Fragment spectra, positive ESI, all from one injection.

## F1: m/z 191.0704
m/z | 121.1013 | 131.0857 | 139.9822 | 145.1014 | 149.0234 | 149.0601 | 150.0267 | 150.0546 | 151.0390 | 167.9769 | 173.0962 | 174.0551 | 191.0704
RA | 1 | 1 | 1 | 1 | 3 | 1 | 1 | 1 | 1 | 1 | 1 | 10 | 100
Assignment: Composition C11H11O3+; not identified further. This scan alone may not settle the call. RT = 5.3 min

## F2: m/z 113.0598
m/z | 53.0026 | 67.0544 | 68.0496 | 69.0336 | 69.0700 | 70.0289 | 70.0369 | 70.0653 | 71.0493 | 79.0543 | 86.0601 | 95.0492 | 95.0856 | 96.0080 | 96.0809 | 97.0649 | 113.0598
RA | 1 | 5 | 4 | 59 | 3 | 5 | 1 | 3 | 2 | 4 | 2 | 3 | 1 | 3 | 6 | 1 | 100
annotation | - | C5H7+ (CH2O2 lost) | - | C4H5O+ (C2H4O lost) | C5H9+ (CO2 lost) | - | - | - | - | - | - | C6H7O+ (H2O lost) | - | - | - | - | precursor
Assignment: Tentatively (Hydroxyethyl)methacrylate, C=C(C)C(=O)OCCO (C6H10O3, [M+H-H2O]+). RT = 5.4 min.
Chance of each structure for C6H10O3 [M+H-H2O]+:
- (Hydroxyethyl)methacrylate, C=C(C)C(=O)OCCO (0.67)
- other (0.33)

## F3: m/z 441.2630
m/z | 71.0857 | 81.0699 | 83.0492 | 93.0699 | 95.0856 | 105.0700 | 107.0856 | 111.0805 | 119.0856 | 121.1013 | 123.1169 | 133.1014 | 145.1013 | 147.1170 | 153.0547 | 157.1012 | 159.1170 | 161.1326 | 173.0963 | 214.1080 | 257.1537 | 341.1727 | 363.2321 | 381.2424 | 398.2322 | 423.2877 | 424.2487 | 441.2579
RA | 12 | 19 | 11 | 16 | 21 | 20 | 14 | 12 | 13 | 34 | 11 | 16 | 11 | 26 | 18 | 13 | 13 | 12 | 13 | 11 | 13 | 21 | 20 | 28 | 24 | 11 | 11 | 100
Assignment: Mass differences fit C2H4O2 to 381.2424. Tentative formulas, best first: C27H37O5+ (score 0.66, explains 89%). Under C27H37O5+: main product ions: 381.2424 C25H33O3+, 363.2321 C25H31O2+, 257.1537 C17H21O2+, 173.0963 C12H13O+, 161.1326 C12H17+, 159.1170 C12H15+, 157.1012 C12H13+, 153.0547 C8H9O3+, 147.1170 C11H15+, 145.1013 C11H13+, 133.1014 C10H13+, 123.1169 C9H15+, 119.0856 C9H11+, 111.0805 C7H11O+, 107.0856 C8H11+, 105.0700 C8H9+, 95.0856 C7H11+, 93.0699 C7H9+, 83.0492 C5H7O+, 81.0699 C6H9+, 71.0857 C5H11+. RT = 5.5 min

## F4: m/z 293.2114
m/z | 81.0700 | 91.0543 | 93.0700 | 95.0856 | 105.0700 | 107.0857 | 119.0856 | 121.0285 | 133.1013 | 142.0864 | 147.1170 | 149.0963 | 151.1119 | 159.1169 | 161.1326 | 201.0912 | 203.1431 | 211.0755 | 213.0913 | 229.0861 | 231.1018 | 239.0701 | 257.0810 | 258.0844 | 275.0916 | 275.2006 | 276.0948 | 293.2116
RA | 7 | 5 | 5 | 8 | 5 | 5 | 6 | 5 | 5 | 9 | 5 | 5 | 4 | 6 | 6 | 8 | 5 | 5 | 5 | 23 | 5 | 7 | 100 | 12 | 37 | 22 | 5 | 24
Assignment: Composition C18H29O3+; not identified further. Much of the strong signal is not assigned to this ion. RT = 5.0 min

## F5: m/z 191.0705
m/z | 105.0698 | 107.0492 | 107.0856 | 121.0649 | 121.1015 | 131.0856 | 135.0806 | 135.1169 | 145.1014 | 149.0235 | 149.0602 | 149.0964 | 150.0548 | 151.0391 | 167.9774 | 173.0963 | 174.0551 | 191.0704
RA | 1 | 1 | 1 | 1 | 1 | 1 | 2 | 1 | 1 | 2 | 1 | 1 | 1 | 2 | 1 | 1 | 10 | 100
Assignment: Best ion formula, uncertain: C11H11O3+. Possibly formed in the source. RT = 5.6 min

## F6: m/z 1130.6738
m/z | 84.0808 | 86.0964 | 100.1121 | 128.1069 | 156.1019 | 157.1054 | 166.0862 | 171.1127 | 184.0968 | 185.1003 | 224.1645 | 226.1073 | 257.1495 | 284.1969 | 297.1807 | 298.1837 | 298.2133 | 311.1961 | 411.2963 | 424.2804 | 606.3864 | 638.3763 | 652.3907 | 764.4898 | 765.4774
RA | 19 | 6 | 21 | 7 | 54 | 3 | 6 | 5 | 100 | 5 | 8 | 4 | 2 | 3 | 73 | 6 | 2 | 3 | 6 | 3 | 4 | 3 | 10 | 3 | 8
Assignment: Fragments with one fitting formula: 171.1127 C8H15N2O2+, 156.1019 C8H14NO2+, 128.1069 C7H14NO+, 100.1121 C6H14N+, 86.0964 C5H12N+, 84.0808 C5H10N+. RT = 5.5 min

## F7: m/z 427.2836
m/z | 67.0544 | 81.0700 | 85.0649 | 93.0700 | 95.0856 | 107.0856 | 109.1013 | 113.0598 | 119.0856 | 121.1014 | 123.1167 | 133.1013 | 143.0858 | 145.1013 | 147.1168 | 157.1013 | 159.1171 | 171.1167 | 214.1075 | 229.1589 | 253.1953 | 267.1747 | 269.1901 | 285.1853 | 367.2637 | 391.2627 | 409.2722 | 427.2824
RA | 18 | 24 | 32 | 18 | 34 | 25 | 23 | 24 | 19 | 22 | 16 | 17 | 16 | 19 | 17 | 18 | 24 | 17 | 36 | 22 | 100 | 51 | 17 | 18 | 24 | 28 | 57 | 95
annotation | C5H7+ | C6H9+ | C5H9O+ | C7H9+ | C7H11+ | C8H11+ | C8H13+ | C6H9O2+ | C9H11+ | - | C9H15+ | C10H13+ | C11H11+ | C11H13+ | C11H15+ | C12H13+ | C12H15+ | C13H15+ | - | C16H21O+ | C19H25+ | C19H23O+ | C19H25O+ | C19H25O2+ | C25H35O2+ (C2H4O2 lost) | C27H35O2+ (2 H2O lost) | C27H37O3+ (H2O lost) | precursor
Assignment: Composition C27H39O4+; not identified further. This scan alone may not settle the call. RT = 5.2 min

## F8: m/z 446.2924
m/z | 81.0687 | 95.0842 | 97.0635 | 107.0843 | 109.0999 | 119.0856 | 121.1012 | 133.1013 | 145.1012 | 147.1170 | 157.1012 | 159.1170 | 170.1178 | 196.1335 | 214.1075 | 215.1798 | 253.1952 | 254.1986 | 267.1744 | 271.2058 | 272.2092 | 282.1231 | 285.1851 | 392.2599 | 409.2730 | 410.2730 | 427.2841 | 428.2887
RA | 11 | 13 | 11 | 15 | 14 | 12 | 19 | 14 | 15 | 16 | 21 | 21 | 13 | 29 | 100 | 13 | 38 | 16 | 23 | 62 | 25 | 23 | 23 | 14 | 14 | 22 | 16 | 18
annotation | - | - | - | - | - | C9H11+ | - | C10H13+ | C11H13+ | C11H15+ | C12H13+ | C12H15+ | C9H16NO2+ | C11H18NO2+ | C10H16NO4+ | C16H23+ | C19H25+ | - | C19H23O+ | C19H27O+ | - | - | C19H25O2+ | C26H34NO2+ (3 H2O lost) | - | - | - | -
Assignment: Ion C26H40NO5+, likely [M+H]+ of C26H39NO5; structure open. RT = 5.1 min

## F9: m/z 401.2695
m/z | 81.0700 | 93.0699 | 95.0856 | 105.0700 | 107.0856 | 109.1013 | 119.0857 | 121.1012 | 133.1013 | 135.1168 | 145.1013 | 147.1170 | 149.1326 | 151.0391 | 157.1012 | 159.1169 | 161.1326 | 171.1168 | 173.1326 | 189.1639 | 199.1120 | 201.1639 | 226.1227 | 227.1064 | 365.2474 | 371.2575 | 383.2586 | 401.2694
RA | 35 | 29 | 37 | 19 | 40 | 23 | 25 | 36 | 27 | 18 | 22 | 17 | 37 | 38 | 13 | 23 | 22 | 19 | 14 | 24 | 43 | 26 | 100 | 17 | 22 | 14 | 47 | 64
annotation | C6H9+ | C7H9+ | C7H11+ | C8H9+ | C8H11+ | C8H13+ | C9H11+ | - | C10H13+ | C10H15+ | C11H13+ | C11H15+ | C11H17+ | C8H7O3+ | C12H13+ | C12H15+ | C12H17+ | C13H15+ | C13H17+ | C14H21+ | C14H15O+ | C15H21+ | - | C15H15O2+ | C25H33O2+ (2 H2O lost) | C24H35O3+ (CH2O lost) | C25H35O3+ (H2O lost) | precursor
Assignment: Ion C25H37O4+, likely [M+H]+ of C25H36O4; structure open. RT = 5.3 min

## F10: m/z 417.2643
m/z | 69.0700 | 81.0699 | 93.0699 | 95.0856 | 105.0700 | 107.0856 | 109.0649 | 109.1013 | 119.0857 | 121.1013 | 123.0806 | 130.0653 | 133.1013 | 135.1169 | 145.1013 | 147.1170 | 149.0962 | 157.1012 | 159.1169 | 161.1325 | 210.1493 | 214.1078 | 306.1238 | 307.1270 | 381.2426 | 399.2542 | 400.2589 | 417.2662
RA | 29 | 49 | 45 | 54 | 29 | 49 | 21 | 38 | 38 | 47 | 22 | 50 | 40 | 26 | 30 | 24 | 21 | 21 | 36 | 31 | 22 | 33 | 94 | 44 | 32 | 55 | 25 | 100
annotation | C5H9+ | C6H9+ | C7H9+ | C7H11+ | C8H9+ | C8H11+ | C7H9O+ | C8H13+ | C9H11+ | - | C8H11O+ | - | C10H13+ | C10H15+ | C11H13+ | C11H15+ | C10H13O+ | C12H13+ | C12H15+ | C12H17+ | - | - | - | - | C25H33O3+ (2 H2O lost) | C25H35O4+ (H2O lost) | - | precursor
Assignment: Composition C25H37O5+; not identified further. This scan alone may not settle the call. RT = 5.1 min

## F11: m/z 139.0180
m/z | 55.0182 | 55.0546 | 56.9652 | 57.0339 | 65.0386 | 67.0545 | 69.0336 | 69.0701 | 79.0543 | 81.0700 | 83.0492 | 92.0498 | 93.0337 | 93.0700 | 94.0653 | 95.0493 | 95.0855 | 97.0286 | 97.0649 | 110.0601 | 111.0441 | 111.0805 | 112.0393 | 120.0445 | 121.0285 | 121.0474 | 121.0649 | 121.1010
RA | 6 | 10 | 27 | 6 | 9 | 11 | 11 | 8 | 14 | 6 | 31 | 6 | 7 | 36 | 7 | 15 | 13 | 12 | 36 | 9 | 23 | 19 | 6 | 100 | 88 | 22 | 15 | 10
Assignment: Probably not a sample metabolite as such: calcium adduct ion, CaC4H7N2O+. This scan alone may not settle the call. RT = 5.2 min

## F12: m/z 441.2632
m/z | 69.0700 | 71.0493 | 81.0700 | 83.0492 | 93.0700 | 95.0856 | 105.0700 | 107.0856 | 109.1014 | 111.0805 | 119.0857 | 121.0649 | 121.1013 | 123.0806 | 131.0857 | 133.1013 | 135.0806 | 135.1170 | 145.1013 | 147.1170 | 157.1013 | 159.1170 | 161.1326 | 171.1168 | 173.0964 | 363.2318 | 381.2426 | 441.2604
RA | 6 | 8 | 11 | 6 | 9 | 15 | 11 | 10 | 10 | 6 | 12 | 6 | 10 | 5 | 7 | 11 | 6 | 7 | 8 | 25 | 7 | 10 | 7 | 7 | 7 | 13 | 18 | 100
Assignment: Mass differences fit C2H4O2 to 381.2426. Tentative formulas, best first: C27H37O5+ (score 0.88, explains 100%). Under C27H37O5+: main product ions: 381.2426 C25H33O3+, 363.2318 C25H31O2+, 173.0964 C12H13O+, 171.1168 C13H15+, 161.1326 C12H17+, 159.1170 C12H15+, 157.1013 C12H13+, 147.1170 C11H15+, 145.1013 C11H13+, 135.1170 C10H15+, 135.0806 C9H11O+, 133.1013 C10H13+, 131.0857 C10H11+, 123.0806 C8H11O+, 121.0649 C8H9O+, 119.0857 C9H11+, 111.0805 C7H11O+, 109.1014 C8H13+, 107.0856 C8H11+, 105.0700 C8H9+, 95.0856 C7H11+, 93.0700 C7H9+, 83.0492 C5H7O+, 81.0700 C6H9+, 71.0493 C4H7O+, 69.0700 C5H9+. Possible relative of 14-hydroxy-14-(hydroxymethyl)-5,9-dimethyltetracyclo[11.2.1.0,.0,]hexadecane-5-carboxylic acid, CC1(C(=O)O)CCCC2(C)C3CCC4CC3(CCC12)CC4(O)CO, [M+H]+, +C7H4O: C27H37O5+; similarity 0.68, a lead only. RT = 5.2 min

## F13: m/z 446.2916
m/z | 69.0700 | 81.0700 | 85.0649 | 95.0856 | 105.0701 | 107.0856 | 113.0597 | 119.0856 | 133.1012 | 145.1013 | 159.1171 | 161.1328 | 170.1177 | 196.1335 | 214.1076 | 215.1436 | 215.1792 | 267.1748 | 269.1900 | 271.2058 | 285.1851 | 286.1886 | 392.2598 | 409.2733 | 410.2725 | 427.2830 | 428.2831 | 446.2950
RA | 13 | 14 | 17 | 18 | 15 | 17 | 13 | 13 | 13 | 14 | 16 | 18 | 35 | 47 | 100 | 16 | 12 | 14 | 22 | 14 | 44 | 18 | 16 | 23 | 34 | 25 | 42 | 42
annotation | C5H9+ | C6H9+ | C5H9O+ | C7H11+ | C8H9+ | C8H11+ | C6H9O2+ | C9H11+ | C10H13+ | C11H13+ | C12H15+ | C12H17+ | C9H16NO2+ | C11H18NO2+ | C10H16NO4+ | C15H19O+ | C16H23+ | C19H23O+ | C19H25O+ | C19H27O+ | C19H25O2+ | - | C26H34NO2+ (3 H2O lost) | - | - | - | - | precursor
Assignment: Ion C26H40NO5+, likely [M+H]+ of C26H39NO5; structure open. RT = 5.4 min

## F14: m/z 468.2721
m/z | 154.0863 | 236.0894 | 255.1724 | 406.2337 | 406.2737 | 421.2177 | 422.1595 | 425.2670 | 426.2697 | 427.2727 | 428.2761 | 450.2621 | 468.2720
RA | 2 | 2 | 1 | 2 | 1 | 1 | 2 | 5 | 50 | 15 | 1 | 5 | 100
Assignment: Composition C26H39NNaO5+; not identified further. Another ion of the same compound would help confirm this. RT = 5.5 min

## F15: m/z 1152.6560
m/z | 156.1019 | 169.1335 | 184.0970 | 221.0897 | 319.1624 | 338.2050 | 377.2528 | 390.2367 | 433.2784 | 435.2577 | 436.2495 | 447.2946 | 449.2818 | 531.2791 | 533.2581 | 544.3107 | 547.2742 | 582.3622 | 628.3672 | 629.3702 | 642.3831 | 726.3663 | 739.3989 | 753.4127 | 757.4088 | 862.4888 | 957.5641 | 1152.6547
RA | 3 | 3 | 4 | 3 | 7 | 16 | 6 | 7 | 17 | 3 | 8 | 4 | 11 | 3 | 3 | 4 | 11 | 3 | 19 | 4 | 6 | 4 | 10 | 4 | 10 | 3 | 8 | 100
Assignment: Fragments with one fitting formula: 169.1335 C9H17N2O+, 156.1019 C8H14NO2+. RT = 5.5 min

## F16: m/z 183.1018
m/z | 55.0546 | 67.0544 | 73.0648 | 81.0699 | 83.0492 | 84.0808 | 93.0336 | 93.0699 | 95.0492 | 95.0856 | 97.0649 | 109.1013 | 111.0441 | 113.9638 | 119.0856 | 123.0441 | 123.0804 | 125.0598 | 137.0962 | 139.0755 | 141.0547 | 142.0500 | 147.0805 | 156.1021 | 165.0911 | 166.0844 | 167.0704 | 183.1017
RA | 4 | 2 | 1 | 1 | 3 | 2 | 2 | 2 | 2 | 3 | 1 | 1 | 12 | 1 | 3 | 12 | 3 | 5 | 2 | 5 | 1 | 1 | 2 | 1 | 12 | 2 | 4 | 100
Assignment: Mass differences fit H2O to 165.0911, CH2O2 to 137.0962, C2H4O2 to 123.0804, CH2O2 + H2O to 119.0856. Fragments with one fitting formula: 141.0547 C7H9O3+, 137.0962 C9H13O+, 125.0598 C7H9O2+, 123.0804 C8H11O+, 123.0441 C7H7O2+, 119.0856 C9H11+, 111.0441 C6H7O2+, 109.1013 C8H13+, 97.0649 C6H9O+, 95.0856 C7H11+, 95.0492 C6H7O+, 93.0699 C7H9+, 93.0336 C6H5O+, 83.0492 C5H7O+, 81.0699 C6H9+, 73.0648 C4H9O+, 67.0544 C5H7+, 55.0546 C4H7+. RT = 5.1 min

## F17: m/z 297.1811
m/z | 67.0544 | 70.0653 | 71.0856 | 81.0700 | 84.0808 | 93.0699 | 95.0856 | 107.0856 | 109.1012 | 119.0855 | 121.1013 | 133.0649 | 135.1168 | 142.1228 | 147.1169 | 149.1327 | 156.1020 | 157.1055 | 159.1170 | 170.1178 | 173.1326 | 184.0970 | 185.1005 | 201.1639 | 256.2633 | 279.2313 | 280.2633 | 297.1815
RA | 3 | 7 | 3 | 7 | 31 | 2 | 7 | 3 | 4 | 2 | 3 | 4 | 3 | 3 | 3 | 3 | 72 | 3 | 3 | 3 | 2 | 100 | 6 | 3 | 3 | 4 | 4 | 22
annotation | - | C4H8N+ | - | C6H9+ | C5H10N+ | - | C7H11+ | - | C8H13+ | - | - | - | - | - | - | - | C8H14NO2+ | - | - | - | - | C9H14NO3+ | - | - | - | - | - | precursor
Assignment: Best ion formula, uncertain: C15H25N2O4+. This spectrum alone may not be enough to confirm it. RT = 5.5 min

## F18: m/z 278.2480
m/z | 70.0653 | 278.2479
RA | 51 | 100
annotation | C4H8N+ | precursor
Assignment: Ion C18H32NO+, likely [M+H]+ of C18H31NO; structure open. RT = 5.4 min

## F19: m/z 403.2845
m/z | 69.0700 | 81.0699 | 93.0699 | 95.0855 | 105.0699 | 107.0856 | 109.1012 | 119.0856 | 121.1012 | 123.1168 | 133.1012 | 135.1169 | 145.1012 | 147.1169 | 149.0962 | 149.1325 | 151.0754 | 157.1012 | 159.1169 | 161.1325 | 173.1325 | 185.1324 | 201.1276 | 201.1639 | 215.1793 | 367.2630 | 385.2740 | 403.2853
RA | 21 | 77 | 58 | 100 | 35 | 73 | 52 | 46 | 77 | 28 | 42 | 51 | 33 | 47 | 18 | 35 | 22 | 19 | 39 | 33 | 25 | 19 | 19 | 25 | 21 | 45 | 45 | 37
annotation | C5H9+ | C6H9+ | C7H9+ | C7H11+ | C8H9+ | C8H11+ | C8H13+ | C9H11+ | - | C9H15+ | C10H13+ | C10H15+ | C11H13+ | C11H15+ | C10H13O+ | C11H17+ | C9H11O2+ | C12H13+ | C12H15+ | C12H17+ | C13H17+ | C14H17+ | C14H17O+ | C15H21+ | C16H23+ | C25H35O2+ (2 H2O lost) | C25H37O3+ (H2O lost) | precursor
Assignment: Tentatively terpestacin, CC1=CCC2(C)C(=O)C(O)=C(C(C)CO)C2CC=C(C)C(O)CCC(C)=CCC1 (C25H38O4, [M+H]+). RT = 5.5 min.
Chance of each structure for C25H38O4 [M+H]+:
- terpestacin, CC1=CCC2(C)C(=O)C(O)=C(C(C)CO)C2CC=C(C)C(O)CCC(C)=CCC1 (0.51)
- other (0.49)

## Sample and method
Species: Alternaria
Acquired on: Q Exactive
Extract: ethyl acetate
Material: fungal culture extract
Time: 3 weeks
Method: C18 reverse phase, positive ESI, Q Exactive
Study: Chemical and Genetic Fungal Diversity
Repository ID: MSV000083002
